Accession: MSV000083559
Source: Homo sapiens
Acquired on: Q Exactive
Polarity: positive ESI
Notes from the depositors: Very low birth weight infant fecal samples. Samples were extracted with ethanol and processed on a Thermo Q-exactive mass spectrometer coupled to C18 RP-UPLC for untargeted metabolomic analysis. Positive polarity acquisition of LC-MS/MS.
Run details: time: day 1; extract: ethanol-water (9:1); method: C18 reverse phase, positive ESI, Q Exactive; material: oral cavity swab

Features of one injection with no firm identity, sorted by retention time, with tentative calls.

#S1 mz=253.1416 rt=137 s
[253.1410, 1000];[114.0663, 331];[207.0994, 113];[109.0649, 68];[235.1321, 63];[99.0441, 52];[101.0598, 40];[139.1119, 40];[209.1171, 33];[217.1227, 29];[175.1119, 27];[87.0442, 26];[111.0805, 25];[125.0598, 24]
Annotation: Mass differences fit H2O to 235.1321, C2H6O to 207.0994. Small ions: 87.0442 C4H7O2+.

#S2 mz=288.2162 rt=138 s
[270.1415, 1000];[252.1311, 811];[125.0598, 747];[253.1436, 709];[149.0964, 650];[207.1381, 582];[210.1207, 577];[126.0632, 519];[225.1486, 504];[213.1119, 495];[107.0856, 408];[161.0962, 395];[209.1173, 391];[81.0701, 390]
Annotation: Ion formula C15H30NO4+; adduct and structure open. A better scan would help confirm this.
Peak assignments: 81.0701: C6H9+; 107.0856: C8H11+; 125.0598: C7H9O2+; 149.0964: C10H13O+; 207.1381: C13H19O2+ (C2H11NO2 lost); 225.1486: C13H21O3+ (C2H9NO lost)

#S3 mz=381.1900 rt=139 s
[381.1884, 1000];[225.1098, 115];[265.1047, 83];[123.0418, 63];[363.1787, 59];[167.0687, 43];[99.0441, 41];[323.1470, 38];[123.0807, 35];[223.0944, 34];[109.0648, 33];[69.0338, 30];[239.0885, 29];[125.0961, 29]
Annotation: Ion C18H30NaO7+, likely [M+Na]+ of C18H30O7; structure open. A better scan would help confirm this.
Peak assignments: 69.0338: C4H5O+; 99.0441: C5H7O2+; 109.0648: C7H9O+; 123.0418: C5H8NaO2+; 123.0807: C8H11O+; 125.0961: C8H13O+; 167.0687: C7H12NaO3+; 223.0944: C10H16NaO4+; 225.1098: C10H18NaO4+; 239.0885: C10H16NaO5+; 265.1047: C12H18NaO5+; 363.1787: C18H28NaO6+ (H2O lost); 381.1884: C18H30NaO7+ precursor

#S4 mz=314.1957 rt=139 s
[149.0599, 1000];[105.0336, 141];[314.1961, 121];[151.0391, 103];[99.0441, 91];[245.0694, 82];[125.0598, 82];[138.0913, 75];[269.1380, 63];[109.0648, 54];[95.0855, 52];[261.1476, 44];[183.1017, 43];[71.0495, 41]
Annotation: Best ion formula, uncertain: C16H28NO5+.
Peak assignments: 71.0495: C4H7O+; 95.0855: C7H11+; 99.0441: C5H7O2+; 105.0336: C7H5O+; 109.0648: C7H9O+; 125.0598: C7H9O2+; 149.0599: C9H9O2+; 151.0391: C8H7O3+; 183.1017: C10H15O3+; 261.1476: C16H21O3+ (2 H2O + NH3 lost); 269.1380: C14H21O5+ (C2H7N lost); 314.1961: C16H28NO5+ precursor

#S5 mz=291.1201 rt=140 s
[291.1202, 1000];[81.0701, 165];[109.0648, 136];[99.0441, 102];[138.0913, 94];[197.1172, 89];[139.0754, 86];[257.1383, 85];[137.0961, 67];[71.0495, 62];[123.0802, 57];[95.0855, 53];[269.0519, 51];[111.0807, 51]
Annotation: Ion C14H20NaO5+, likely [M+Na]+ of C14H20O5; structure open. A better scan would help confirm this.
Peak assignments: 71.0495: C4H7O+; 81.0701: C6H9+; 95.0855: C7H11+; 99.0441: C5H7O2+; 109.0648: C7H9O+; 111.0807: C7H11O+; 123.0802: C8H11O+; 137.0961: C9H13O+; 139.0754: C8H11O2+; 197.1172: C11H17O3+ (C3H3NaO2 lost); 291.1202: C14H20NaO5+ precursor

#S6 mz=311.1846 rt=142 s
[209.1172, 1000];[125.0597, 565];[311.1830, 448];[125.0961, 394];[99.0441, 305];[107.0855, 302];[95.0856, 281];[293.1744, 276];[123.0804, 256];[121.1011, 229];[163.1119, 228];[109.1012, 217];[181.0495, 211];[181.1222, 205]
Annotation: Best ion formula, uncertain: C17H27O5+. A better scan would help confirm this.
Peak assignments: 95.0856: C7H11+; 99.0441: C5H7O2+; 107.0855: C8H11+; 109.1012: C8H13+; 121.1011: C9H13+; 123.0804: C8H11O+; 125.0597: C7H9O2+; 125.0961: C8H13O+; 163.1119: C11H15O+; 181.0495: C9H9O4+; 181.1222: C11H17O2+; 209.1172: C12H17O3+; 293.1744: C17H25O4+ (H2O lost); 311.1830: C17H27O5+ precursor

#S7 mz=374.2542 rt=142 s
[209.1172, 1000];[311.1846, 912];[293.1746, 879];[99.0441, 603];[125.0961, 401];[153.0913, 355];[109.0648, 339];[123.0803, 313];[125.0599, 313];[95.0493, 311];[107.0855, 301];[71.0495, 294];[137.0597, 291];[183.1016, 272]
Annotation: Best ion formula, uncertain: C19H36NO6+.
Peak assignments: 71.0495: C4H7O+; 95.0493: C6H7O+; 99.0441: C5H7O2+; 107.0855: C8H11+; 109.0648: C7H9O+; 123.0803: C8H11O+; 125.0599: C7H9O2+; 125.0961: C8H13O+; 137.0597: C8H9O2+; 153.0913: C9H13O2+; 183.1016: C10H15O3+; 293.1746: C17H25O4+ (C2H11NO2 lost); 311.1846: C17H27O5+ (C2H9NO lost)

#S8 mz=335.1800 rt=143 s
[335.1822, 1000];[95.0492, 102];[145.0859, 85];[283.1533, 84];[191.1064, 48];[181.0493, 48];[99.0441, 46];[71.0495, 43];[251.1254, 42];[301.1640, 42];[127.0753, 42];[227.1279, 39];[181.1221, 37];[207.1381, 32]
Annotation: Small ions: 71.0495 C4H7O+.

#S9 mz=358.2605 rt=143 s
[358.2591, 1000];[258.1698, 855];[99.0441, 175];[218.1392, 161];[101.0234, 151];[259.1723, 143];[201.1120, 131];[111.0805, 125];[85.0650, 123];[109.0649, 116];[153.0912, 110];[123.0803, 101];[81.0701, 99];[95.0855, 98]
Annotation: Best ion formula, uncertain: C19H36NO5+. A better scan would help confirm this.
Peak assignments: 81.0701: C6H9+; 85.0650: C5H9O+; 95.0855: C7H11+; 99.0441: C5H7O2+; 101.0234: C4H5O3+; 109.0649: C7H9O+; 111.0805: C7H11O+; 123.0803: C8H11O+; 153.0912: C9H13O2+; 201.1120: C10H17O4+; 218.1392: C10H20NO4+; 258.1698: C13H24NO4+; 358.2591: C19H36NO5+ precursor

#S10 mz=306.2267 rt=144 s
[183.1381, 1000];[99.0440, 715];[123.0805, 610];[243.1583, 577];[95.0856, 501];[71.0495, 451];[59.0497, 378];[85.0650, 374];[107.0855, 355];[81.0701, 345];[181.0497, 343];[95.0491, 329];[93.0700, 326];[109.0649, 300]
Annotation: Best ion formula, uncertain: C15H32NO5+. Another ion of the same compound would help confirm this.
Peak assignments: 59.0497: C3H7O+; 71.0495: C4H7O+; 81.0701: C6H9+; 85.0650: C5H9O+; 93.0700: C7H9+; 95.0491: C6H7O+; 95.0856: C7H11+; 99.0440: C5H7O2+; 107.0855: C8H11+; 109.0649: C7H9O+; 123.0805: C8H11O+; 243.1583: C13H23O4+ (C2H9NO lost)

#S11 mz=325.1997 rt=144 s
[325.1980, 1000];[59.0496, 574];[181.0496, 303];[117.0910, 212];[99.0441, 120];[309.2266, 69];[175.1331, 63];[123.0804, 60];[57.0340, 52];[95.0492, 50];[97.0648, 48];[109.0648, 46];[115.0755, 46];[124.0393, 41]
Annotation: Tentative formulas, best first: C18H29O5+, score 0.85. Assuming C18H29O5+: peaks explained: 181.0496 C9H9O4+, 175.1331 C9H19O3+, 123.0804 C8H11O+, 117.0910 C6H13O2+, 115.0755 C6H11O2+, 109.0648 C7H9O+, 99.0441 C5H7O2+, 97.0648 C6H9O+, 95.0492 C6H7O+, 59.0496 C3H7O+, 57.0340 C3H5O+.

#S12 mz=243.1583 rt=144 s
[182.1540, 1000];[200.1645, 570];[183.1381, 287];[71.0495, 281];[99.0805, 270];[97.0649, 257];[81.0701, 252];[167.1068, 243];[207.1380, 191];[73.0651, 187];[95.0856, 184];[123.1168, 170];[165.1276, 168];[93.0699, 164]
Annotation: Ion C13H23O4+, likely [M+H]+ of C13H22O4; structure open. A better scan would help confirm this.
Peak assignments: 71.0495: C4H7O+; 73.0651: C4H9O+; 81.0701: C6H9+; 93.0699: C7H9+; 95.0856: C7H11+; 97.0649: C6H9O+; 99.0805: C6H11O+; 123.1168: C9H15+; 165.1276: C11H17O+ (C2H6O3 lost); 167.1068: C10H15O2+ (C3H8O2 lost); 183.1381: C11H19O2+ (C2H4O2 lost); 207.1380: C13H19O2+ (2 H2O lost)

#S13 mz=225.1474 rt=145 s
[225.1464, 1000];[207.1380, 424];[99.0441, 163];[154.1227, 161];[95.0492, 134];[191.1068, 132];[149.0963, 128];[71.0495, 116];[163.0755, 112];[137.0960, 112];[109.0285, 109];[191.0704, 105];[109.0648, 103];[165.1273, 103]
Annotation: Mass differences fit H2O to 207.1380, C2H4O2 to 165.1273. Small ions: 71.0495 C4H7O+.

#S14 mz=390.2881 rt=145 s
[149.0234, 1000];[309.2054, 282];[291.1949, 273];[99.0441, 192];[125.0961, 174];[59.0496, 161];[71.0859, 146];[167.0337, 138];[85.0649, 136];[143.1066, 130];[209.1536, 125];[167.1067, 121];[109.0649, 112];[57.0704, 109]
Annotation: Small ions: 71.0859 C5H11+, 59.0496 C3H7O+, 57.0704 C4H9+.

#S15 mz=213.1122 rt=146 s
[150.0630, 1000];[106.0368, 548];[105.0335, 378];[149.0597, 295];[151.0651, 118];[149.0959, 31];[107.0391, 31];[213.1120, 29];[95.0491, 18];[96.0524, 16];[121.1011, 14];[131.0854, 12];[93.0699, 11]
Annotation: Ion formula C11H17O4+; adduct and structure open. A better scan would help confirm this. Some main peaks are unassigned, so the spectrum may be mixed.

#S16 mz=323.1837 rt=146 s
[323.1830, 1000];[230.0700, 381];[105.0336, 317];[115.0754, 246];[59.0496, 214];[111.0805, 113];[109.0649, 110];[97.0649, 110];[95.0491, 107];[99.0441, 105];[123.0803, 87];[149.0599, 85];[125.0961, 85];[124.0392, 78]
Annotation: Ion formula C18H27O5+; adduct and structure open. A better scan would help confirm this.
Peak assignments: 59.0496: C3H7O+; 95.0491: C6H7O+; 97.0649: C6H9O+; 99.0441: C5H7O2+; 105.0336: C7H5O+; 109.0649: C7H9O+; 111.0805: C7H11O+; 115.0754: C6H11O2+; 123.0803: C8H11O+; 125.0961: C8H13O+; 149.0599: C9H9O2+; 323.1830: C18H27O5+ precursor

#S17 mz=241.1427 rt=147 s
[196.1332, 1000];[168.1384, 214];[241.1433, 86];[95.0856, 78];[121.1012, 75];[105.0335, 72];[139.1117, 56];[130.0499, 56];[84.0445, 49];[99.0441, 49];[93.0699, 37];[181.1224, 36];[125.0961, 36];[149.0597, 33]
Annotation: Best ion formula, uncertain: C13H21O4+. Some main peaks are unassigned, so the spectrum may be mixed.

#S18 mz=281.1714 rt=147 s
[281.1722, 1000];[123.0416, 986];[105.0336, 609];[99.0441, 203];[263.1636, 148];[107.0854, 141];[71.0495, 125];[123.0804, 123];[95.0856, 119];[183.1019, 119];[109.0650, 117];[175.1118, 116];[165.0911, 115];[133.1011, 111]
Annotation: Small ions: 95.0856 C7H11+, 71.0495 C4H7O+.

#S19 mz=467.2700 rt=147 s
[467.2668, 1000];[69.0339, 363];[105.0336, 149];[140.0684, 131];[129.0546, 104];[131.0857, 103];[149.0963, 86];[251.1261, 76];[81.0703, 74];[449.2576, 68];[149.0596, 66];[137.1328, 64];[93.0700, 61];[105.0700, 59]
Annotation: Small ions: 137.1328 C10H17+, 131.0857 C10H11+, 105.0700 C8H9+, 93.0700 C7H9+, 81.0703 C6H9+, 69.0339 C4H5O+. Tentative formulas, best first: C19H39N4O9+, score 0.20.

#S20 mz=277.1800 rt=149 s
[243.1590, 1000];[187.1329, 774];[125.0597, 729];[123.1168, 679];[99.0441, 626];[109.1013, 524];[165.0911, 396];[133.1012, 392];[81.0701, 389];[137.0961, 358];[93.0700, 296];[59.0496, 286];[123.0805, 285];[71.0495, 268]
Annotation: Ion formula C17H25O3+; adduct and structure open.
Peak assignments: 59.0496: C3H7O+; 71.0495: C4H7O+; 81.0701: C6H9+; 93.0700: C7H9+; 99.0441: C5H7O2+; 109.1013: C8H13+; 123.0805: C8H11O+; 123.1168: C9H15+; 125.0597: C7H9O2+; 133.1012: C10H13+; 137.0961: C9H13O+; 165.0911: C10H13O2+; 187.1329: C10H19O3+ (C7H6 lost)

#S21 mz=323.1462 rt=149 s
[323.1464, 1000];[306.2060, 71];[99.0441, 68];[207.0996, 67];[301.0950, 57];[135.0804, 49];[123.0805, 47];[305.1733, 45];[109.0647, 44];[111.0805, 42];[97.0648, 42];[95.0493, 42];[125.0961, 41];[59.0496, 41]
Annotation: Ion C15H24NaO6+, likely [M+Na]+ of C15H24O6; structure open.
Peak assignments: 59.0496: C3H7O+; 95.0493: C6H7O+; 97.0648: C6H9O+; 99.0441: C5H7O2+; 109.0647: C7H9O+; 111.0805: C7H11O+; 123.0805: C8H11O+; 125.0961: C8H13O+; 135.0804: C9H11O+; 207.0996: C10H16NaO3+; 323.1464: C15H24NaO6+ precursor

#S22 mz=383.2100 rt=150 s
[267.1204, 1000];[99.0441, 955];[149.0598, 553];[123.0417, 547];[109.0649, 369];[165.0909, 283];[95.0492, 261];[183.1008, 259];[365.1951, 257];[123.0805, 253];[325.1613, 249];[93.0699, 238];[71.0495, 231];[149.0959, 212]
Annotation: Small ions: 93.0699 C7H9+, 71.0495 C4H7O+.

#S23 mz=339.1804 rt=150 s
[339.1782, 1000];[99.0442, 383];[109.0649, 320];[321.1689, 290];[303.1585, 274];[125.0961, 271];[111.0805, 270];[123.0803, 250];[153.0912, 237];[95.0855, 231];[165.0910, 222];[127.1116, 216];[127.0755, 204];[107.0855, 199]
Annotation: Ion formula C18H27O6+; adduct and structure open. A better scan would help confirm this.
Peak assignments: 95.0855: C7H11+; 99.0442: C5H7O2+; 107.0855: C8H11+; 109.0649: C7H9O+; 111.0805: C7H11O+; 123.0803: C8H11O+; 125.0961: C8H13O+; 127.0755: C7H11O2+; 127.1116: C8H15O+; 153.0912: C9H13O2+; 165.0910: C10H13O2+; 303.1585: C18H23O4+ (2 H2O lost); 321.1689: C18H25O5+ (H2O lost); 339.1782: C18H27O6+ precursor

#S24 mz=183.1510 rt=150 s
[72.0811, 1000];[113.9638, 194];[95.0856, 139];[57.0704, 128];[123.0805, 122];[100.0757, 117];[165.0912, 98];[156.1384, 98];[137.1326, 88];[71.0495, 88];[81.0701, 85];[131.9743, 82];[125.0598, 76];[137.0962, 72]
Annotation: Ion C10H19N2O+, likely [M+H]+ of C10H18N2O; structure open.
Peak assignments: 57.0704: C4H9+; 71.0495: C4H7O+; 72.0811: C4H10N+; 81.0701: C6H9+; 95.0856: C7H11+ (C3H8N2O lost); 100.0757: C5H10NO+ (C5H9N lost); 123.0805: C8H11O+ (C2H8N2 lost); 137.0962: C9H13O+ (CH6N2 lost); 156.1384: C9H18NO+ (HCN lost)

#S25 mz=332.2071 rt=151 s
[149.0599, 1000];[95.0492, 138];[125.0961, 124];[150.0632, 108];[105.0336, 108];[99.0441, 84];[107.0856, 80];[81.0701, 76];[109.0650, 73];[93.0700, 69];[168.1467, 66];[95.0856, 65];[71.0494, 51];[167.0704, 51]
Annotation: Best ion formula, uncertain: C16H30NO6+. Another ion of the same compound would help confirm this.
Peak assignments: 71.0494: C4H7O+; 81.0701: C6H9+; 93.0700: C7H9+; 95.0492: C6H7O+; 95.0856: C7H11+; 99.0441: C5H7O2+; 105.0336: C7H5O+; 107.0856: C8H11+; 109.0650: C7H9O+; 125.0961: C8H13O+; 149.0599: C9H9O2+; 167.0704: C9H11O3+

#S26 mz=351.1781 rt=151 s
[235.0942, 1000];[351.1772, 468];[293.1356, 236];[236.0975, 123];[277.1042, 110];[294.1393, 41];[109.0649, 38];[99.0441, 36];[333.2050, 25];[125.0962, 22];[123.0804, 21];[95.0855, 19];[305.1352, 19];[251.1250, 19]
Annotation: Ion C17H28NaO6+, likely [M+Na]+ of C17H28O6; structure open.
Peak assignments: 235.0942: C11H16NaO4+; 277.1042: C13H18NaO5+ (C4H10O lost); 293.1356: C14H22NaO5+ (C3H6O lost); 351.1772: C17H28NaO6+ precursor

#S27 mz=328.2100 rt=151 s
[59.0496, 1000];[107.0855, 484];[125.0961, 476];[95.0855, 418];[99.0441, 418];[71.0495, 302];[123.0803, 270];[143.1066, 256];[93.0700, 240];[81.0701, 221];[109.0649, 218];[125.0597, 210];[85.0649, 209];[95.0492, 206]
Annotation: Best ion formula, uncertain: C17H30NO5+. Another ion of the same compound would help confirm this.
Peak assignments: 59.0496: C3H7O+; 71.0495: C4H7O+; 81.0701: C6H9+; 85.0649: C5H9O+; 93.0700: C7H9+; 95.0492: C6H7O+; 95.0855: C7H11+; 99.0441: C5H7O2+; 107.0855: C8H11+; 109.0649: C7H9O+; 123.0803: C8H11O+; 125.0597: C7H9O2+; 125.0961: C8H13O+; 143.1066: C8H15O2+

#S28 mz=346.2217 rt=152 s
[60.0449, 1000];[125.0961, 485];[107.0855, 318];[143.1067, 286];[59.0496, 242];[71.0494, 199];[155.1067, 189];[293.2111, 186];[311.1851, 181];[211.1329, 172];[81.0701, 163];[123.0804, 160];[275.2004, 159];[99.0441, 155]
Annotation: Best ion formula, uncertain: C17H32NO6+. A better scan would help confirm this.
Peak assignments: 59.0496: C3H7O+; 71.0494: C4H7O+; 81.0701: C6H9+; 99.0441: C5H7O2+; 107.0855: C8H11+; 123.0804: C8H11O+; 125.0961: C8H13O+; 143.1067: C8H15O2+; 155.1067: C9H15O2+; 211.1329: C12H19O3+; 311.1851: C17H27O5+ (H2O + NH3 lost)

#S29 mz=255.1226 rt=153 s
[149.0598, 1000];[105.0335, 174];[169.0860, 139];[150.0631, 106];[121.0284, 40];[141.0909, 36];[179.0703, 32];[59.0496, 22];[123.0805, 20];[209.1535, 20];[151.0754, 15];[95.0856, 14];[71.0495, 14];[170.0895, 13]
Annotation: Likely 2-[2-(2-hydroxyethoxy)ethoxy]ethyl benzoate, O=C(OCCOCCOCCO)c1ccccc1 (C13H18O5, [M+H]+).
Peak assignments: 105.0335: C7H5O+ benzoyl; 149.0598: C9H9O2+; 169.0860: C9H13O3+ (C4H6O2 lost)
Ranked candidates for C13H18O5 [M+H]+: 2-[2-(2-hydroxyethoxy)ethoxy]ethyl benzoate, O=C(OCCOCCOCCO)c1ccccc1, p=0.78; other, p=0.22
